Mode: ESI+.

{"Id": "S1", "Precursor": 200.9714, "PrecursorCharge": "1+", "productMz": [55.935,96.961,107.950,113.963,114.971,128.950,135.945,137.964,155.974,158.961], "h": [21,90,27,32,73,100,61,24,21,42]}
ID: Reads as inorganic or metal-containing ion. Estimated probability 0.80. Retention time: 14.9 min.

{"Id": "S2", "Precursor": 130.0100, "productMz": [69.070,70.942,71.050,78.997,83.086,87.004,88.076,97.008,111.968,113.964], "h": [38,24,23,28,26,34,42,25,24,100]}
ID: Mass differences fit HNCO to 87.004. Retention time: 14.9 min.

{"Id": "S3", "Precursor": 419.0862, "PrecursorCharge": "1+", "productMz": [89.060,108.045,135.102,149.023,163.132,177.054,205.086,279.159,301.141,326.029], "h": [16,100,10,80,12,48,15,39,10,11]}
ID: Reads as inorganic or metal-containing ion. This scan alone may not settle the call. Estimated probability 0.76. Retention time: 14.9 min.

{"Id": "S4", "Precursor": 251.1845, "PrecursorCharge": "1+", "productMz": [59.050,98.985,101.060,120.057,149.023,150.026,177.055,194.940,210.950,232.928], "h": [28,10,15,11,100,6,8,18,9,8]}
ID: Tentative composition C12H27O5+. The call may need more than this one scan. Some main peaks are unassigned, so the spectrum may be mixed. Retention time: 14.9 min.

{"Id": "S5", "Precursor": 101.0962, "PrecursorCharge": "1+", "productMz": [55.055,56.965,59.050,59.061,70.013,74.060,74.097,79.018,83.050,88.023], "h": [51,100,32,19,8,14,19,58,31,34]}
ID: Tentative composition C6H13O+. This scan alone may not settle the call. Some main peaks are unassigned, so the spectrum may be mixed. Retention time: 15.0 min.

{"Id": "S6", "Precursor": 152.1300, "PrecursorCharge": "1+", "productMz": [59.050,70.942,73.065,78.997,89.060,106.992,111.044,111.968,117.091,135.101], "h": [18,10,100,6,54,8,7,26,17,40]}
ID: No confident match or formula. Retention time: 15.0 min.

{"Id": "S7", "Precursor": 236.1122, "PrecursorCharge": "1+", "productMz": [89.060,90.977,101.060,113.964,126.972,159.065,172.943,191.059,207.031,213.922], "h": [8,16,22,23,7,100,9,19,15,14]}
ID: Likely triacetin, CC(=O)OCC(COC(C)=O)OC(C)=O or a close isomer (C9H14O6, [M+NH4]+). Estimated probability 0.73. Retention time: 15.0 min.
Assigned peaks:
89.060 C4H9O2+
101.060 C5H9O2+
159.065 C7H11O4+
Ranked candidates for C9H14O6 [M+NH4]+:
triacetin, CC(=O)OCC(COC(C)=O)OC(C)=O (37%)
1,1-diacetyloxypropan-2-yl acetate, CC(=O)OC(C)C(OC(C)=O)OC(C)=O (7%)
something else (56%)

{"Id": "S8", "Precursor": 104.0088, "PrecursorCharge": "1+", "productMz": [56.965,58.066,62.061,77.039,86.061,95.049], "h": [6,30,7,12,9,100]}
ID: Unknown. Retention time: 15.0 min.

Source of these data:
Listed for the study as a whole: Bacteria, Fungi
Mass spectrometer: Q Exactive Plus
Preparation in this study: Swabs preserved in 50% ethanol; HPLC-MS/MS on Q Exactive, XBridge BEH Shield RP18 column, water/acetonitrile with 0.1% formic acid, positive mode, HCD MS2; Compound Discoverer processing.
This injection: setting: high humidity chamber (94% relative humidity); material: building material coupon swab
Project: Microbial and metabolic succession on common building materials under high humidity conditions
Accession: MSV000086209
